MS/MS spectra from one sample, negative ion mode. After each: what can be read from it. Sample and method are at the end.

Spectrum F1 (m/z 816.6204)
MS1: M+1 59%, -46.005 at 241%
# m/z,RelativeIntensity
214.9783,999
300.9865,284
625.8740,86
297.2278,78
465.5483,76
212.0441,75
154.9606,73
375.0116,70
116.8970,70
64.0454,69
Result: Ion formula probably C45H86NO11-. This ion alone may not settle the call. Much of the strong signal is not assigned to this ion. RT = 9.6 min CE 40.

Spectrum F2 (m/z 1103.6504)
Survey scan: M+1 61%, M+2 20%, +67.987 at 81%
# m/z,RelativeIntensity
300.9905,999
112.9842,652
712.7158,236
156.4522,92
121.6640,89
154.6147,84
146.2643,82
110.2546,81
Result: Ion formula probably C60H95O18-. A better scan would help confirm this. RT = 9.6 min CE 40.

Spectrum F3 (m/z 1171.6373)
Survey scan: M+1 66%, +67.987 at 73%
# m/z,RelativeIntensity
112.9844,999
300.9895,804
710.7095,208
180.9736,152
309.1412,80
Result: Ion formula probably C61H96NaO20-. This ion alone may not settle the call. Estimated probability 0.51. RT = 9.6 min CE 40.

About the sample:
Source: Triticum aestivum
Mass spectrometer: Thermo Q Exactive HF-X Orbitrap
Material: grain
Strain: Zhengmai 7698
Method: negative polarity, C18
Extract: 80% methanol
Sample metadata: sample source: wheat grains; cultivar: ZM7698
Project: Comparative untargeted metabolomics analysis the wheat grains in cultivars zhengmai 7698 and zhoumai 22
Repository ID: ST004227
